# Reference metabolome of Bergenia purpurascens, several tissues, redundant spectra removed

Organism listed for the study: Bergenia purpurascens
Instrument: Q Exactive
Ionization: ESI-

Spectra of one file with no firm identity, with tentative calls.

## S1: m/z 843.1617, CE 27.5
very strong (over 50%): 298.9832
strong (20 to 50%): 270.9884
medium (5 to 20%): 300.9987, 299.9896, 242.9933, 421.0775 [C19H17O11-]
weak (up to 5%): 214.9982, 123.0088
Result: Ion formula probably C38H35O22-.

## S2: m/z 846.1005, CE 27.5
very strong (over 50%): 783.1050, 125.0245 [C6H5O3-], 169.0142 [C7H5O5-]
strong (20 to 50%): 123.0088
medium (5 to 20%): 260.0324 [C13H8O6-•], 276.0275 [C13H8O7-•], 631.0955 [C28H23O17-], 95.0138 [C5H3O2-], 193.0137 [C9H5O5-], 231.0297 [C12H7O5-]
Result: Ion formula probably C35H28NO24-.

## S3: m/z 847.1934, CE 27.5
very strong (over 50%): 479.0829 [C21H19O13-]
strong (20 to 50%): 193.0141 [C9H5O5-], 192.0065
medium (5 to 20%): 191.0560 [C7H11O6-], 480.0863, 207.0298 [C10H7O5-], 211.0247 [C9H7O6-]
weak (up to 5%): 125.0245 [C6H5O3-], 169.0141 [C7H5O5-], 235.0242 [C11H7O6-]
Result: Ion formula probably C38H39O22-.

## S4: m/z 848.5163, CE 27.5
very strong (over 50%): 293.2122 [C18H29O3-]
medium (5 to 20%): 253.0928 [C9H17O8-], 195.1389 [C12H19O2-], 223.1342 [C13H19O3-], 294.2148
weak (up to 5%): 275.2013 [C18H27O2-], 59.0138 [C2H3O2-]
Result: Ion formula probably C46H74NO13-.

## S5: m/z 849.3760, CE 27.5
very strong (over 50%): 175.0247 [C6H7O6-]
strong (20 to 50%): 115.0037 [C4H3O4-], 87.0088 [C3H3O3-]
medium (5 to 20%): 209.1181 [C12H17O3-], 71.0137 [C3H3O2-], 59.0138 [C2H3O2-], 171.1028 [C9H15O3-], 731.3478 [C35H55O16- loss of C4H6O4], 75.0089 [C2H3O3-]
Result: Ion formula probably C39H61O20-.

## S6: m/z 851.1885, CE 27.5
very strong (over 50%): 497.0936 [C21H21O14-], 191.0561 [C7H11O6-]
strong (20 to 50%): 345.0825 [C14H17O10-], 169.0142 [C7H5O5-]
medium (5 to 20%): 180.0064, 353.0881 [C16H17O9-], 125.0244 [C6H5O3-], 194.9930, 124.0167, 211.0246 [C9H7O6-]
Result: Ion formula probably C37H39O23-.

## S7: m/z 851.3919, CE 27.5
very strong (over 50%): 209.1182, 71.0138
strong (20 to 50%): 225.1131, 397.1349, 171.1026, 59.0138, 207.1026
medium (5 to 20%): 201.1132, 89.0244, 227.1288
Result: Small ions: 171.1026 C9H15O3-, 89.0244 C3H5O3-, 71.0138 C3H3O2-, 59.0138 C2H3O2-. Often a marker: 89.0244 (lactate); isomers are possible.

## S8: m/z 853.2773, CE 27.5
very strong (over 50%): 447.0930 [C21H19O11-], 300.0273 [C15H8O7-•], 405.1764 [C18H29O10-]
strong (20 to 50%): 301.0351 [C15H9O7-], 271.0247, 225.1132 [C12H17O4-]
medium (5 to 20%): 255.0296, 181.1234 [C11H17O2-], 151.0037, 178.9985
Result: Ion formula probably C39H49O21-.

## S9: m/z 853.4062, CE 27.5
very strong (over 50%): 209.1181 [C12H17O3-]
strong (20 to 50%): 201.1130 [C10H17O4-], 397.1350 [C15H25O12-]
medium (5 to 20%): 227.1286 [C12H19O4-], 71.0138 [C3H3O2-], 89.0245 [C3H5O3-], 101.0245 [C4H5O3-], 415.1466 [C15H27O13-]
weak (up to 5%): 83.0502 [C5H7O-], 607.2618 [C27H43O15-]
Result: Ion formula probably C39H65O20-.

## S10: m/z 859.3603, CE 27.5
very strong (over 50%): 429.1764 [C20H29O10-], 249.1130 [C14H17O4-]
strong (20 to 50%): 89.0244 [C3H5O3-], 205.1232 [C13H17O2-], 71.0138 [C3H3O2-], 179.0561 [C6H11O6-], 119.0350 [C4H7O4-], 101.0245 [C4H5O3-]
medium (5 to 20%): 113.0245 [C5H5O3-], 161.1337 [C12H17-]
Result: Ion formula probably C40H59O20-.

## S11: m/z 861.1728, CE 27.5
very strong (over 50%): 273.0040, 545.0934 [C25H21O14-], 245.0089
strong (20 to 50%): 217.0141
medium (5 to 20%): 298.9833, 189.0196, 139.0039, 229.0142, 423.0938 [C19H19O11-], 145.0296 [C9H5O2-]
Result: Ion formula probably C38H37O23-.

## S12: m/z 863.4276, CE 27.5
very strong (over 50%): 211.1339 [C12H19O3-]
medium (5 to 20%): 397.1349 [C15H25O12-], 591.2650 [C27H43O14-], 71.0138 [C3H3O2-], 609.2766 [C27H45O15-], 183.1388 [C11H19O2-], 89.0244 [C3H5O3-], 101.0245 [C4H5O3-]
weak (up to 5%): 379.1227, 113.0243 [C5H5O3-]
Result: Ion formula probably C41H67O19-.

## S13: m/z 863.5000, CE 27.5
very strong (over 50%): 209.1182 [C12H17O3-], 255.2327 [C16H31O2-]
strong (20 to 50%): 397.1347 [C15H25O12-]
medium (5 to 20%): 89.0244 [C3H5O3-], 227.1286 [C12H19O4-], 101.0245 [C4H5O3-], 71.0138 [C3H3O2-], 379.1245 [C15H23O11-], 415.1449 [C15H27O13-], 113.0245 [C5H5O3-]
Result: Ion formula probably C43H75O17-.

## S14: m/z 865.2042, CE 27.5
very strong (over 50%): 497.0935 [C21H21O14-]
strong (20 to 50%): 225.0404 [C10H9O6-], 169.0142 [C7H5O5-], 183.0299 [C8H7O5-], 125.0245 [C6H5O3-]
medium (5 to 20%): 285.0617 [C12H13O8-], 210.0168, 168.0062, 498.0962, 211.0248 [C9H7O6-]
Result: Ion formula probably C38H41O23-.

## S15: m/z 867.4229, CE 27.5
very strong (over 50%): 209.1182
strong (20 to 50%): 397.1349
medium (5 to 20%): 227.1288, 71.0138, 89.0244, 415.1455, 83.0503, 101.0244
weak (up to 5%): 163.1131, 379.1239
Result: Small ions: 101.0244 C4H5O3-, 89.0244 C3H5O3-, 83.0503 C5H7O-, 71.0138 C3H3O2-.

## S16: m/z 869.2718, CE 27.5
very strong (over 50%): 463.0880 [C21H19O12-], 300.0273 [C15H8O7-•], 243.1235 [C12H19O5-]
strong (20 to 50%): 405.1763 [C18H29O10-], 271.0246, 301.0349 [C15H9O7-]
medium (5 to 20%): 255.0296, 183.1024 [C10H15O3-], 151.0036, 139.1129 [C9H15O-]
Result: Ion formula probably C39H49O22-.

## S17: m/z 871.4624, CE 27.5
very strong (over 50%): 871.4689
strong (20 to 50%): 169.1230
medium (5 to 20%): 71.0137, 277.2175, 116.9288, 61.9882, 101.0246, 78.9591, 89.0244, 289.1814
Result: Small ions: 101.0246 C4H5O3-, 89.0244 C3H5O3-, 71.0137 C3H3O2-. Often a marker: 89.0244 (lactate); isomers are possible.

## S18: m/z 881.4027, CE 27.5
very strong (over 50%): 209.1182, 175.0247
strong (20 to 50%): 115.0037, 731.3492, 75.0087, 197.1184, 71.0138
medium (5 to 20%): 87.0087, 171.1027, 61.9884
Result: Small ions: 171.1027 C9H15O3-, 115.0037 C4H3O4-, 87.0087 C3H3O3-, 75.0087 C2H3O3-, 71.0138 C3H3O2-.

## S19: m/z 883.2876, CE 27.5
very strong (over 50%): 449.2028 [C20H33O11-]
strong (20 to 50%): 269.1393 [C14H21O5-]
medium (5 to 20%): 209.1184 [C12H17O3-], 300.0275 [C15H8O7-•], 433.0776 [C20H17O11-], 301.0355 [C15H9O7-], 271.0247
weak (up to 5%): 71.0138 [C3H3O2-], 207.1392 [C13H19O2-], 89.0245 [C3H5O3-]
Result: Ion formula probably C40H51O22-.

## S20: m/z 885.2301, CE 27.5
very strong (over 50%): 461.1299 [C19H25O13-], 271.0458 [C11H11O8-]
strong (20 to 50%): 211.0247 [C9H7O6-], 169.0142 [C7H5O5-]
medium (5 to 20%): 125.0244 [C6H5O3-], 331.0668 [C13H15O10-], 168.0065 [C7H4O5-•], 423.0935 [C19H19O11-], 124.0166
weak (up to 5%): 462.1325
Result: Ion formula probably C38H45O24-.

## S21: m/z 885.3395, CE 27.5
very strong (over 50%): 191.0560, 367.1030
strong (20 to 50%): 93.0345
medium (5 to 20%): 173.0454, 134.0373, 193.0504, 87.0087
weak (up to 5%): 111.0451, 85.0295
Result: Small ions: 93.0345 C6H5O-, 87.0087 C3H3O3-. Often a marker: 93.0345 (phenolate); isomers are possible.

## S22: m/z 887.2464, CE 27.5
very strong (over 50%): 271.0459 [C11H11O8-], 443.1195 [C19H23O12-], 211.0247 [C9H7O6-]
strong (20 to 50%): 169.0142 [C7H5O5-], 331.0670 [C13H15O10-]
medium (5 to 20%): 125.0245 [C6H5O3-], 168.0065 [C7H4O5-•], 124.0166
Result: Ion formula probably C38H47O24-.

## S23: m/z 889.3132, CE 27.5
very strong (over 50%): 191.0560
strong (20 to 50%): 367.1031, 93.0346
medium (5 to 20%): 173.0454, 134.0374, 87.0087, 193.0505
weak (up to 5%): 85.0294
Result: Small ions: 93.0346 C6H5O-, 87.0087 C3H3O3-. Often a marker: 93.0346 (phenolate); isomers are possible.

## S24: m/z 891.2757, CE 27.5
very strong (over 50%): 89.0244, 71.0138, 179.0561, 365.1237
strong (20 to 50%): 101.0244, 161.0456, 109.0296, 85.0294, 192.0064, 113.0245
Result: Small ions: 161.0456 C6H9O5-, 113.0245 C5H5O3-, 109.0296 C6H5O2-, 101.0244 C4H5O3-, 89.0244 C3H5O3-, 85.0294 C4H5O2-, 71.0138 C3H3O2-. Often a marker: 161.0456 (hexose fragment), 113.0245 (hexuronic acid or hexose fragment), 89.0244 (lactate); isomers are possible.

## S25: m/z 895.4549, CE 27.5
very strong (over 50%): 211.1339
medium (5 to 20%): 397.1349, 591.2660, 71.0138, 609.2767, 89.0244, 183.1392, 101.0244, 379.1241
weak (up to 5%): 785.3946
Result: Small ions: 101.0244 C4H5O3-, 89.0244 C3H5O3-, 71.0138 C3H3O2-.

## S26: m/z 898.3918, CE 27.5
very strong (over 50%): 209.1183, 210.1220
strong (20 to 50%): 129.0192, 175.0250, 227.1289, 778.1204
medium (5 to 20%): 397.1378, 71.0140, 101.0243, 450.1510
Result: Small ions: 129.0192 C5H5O4-, 101.0243 C4H5O3-, 71.0140 C3H3O2-.

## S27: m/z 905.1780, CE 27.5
very strong (over 50%): 463.0881 [C21H19O12-], 300.0273 [C15H8O7-•], 169.0142 [C7H5O5-]
strong (20 to 50%): 441.0825 [C22H17O10-], 125.0244 [C6H5O3-], 301.0348 [C15H9O7-], 271.0249, 289.0716 [C15H13O6-]
medium (5 to 20%): 255.0297, 151.0038
Result: Ion formula probably C43H37O22-.

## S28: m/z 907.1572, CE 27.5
very strong (over 50%): 109.0295 [C6H5O2-], 331.0458 [C16H11O8-]
strong (20 to 50%): 287.0560 [C15H11O6-], 165.0193 [C8H5O4-], 121.0296 [C7H5O2-]
medium (5 to 20%): 163.0401 [C9H7O3-], 177.0194 [C9H5O4-], 189.0191
Result: Ion formula probably C42H35O23-.

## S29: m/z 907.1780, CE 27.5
very strong (over 50%): 483.0762, 169.0142 [C7H5O5-]
strong (20 to 50%): 125.0244 [C6H5O3-], 271.0458 [C11H11O8-], 211.0247 [C9H7O6-]
medium (5 to 20%): 300.9989, 313.0566 [C13H13O9-], 168.0065, 124.0165, 439.0881 [C19H19O12-]
Result: Ion formula probably C39H39O25-.

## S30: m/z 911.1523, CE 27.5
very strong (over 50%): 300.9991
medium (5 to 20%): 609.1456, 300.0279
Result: Ion formula probably C41H35O24-.
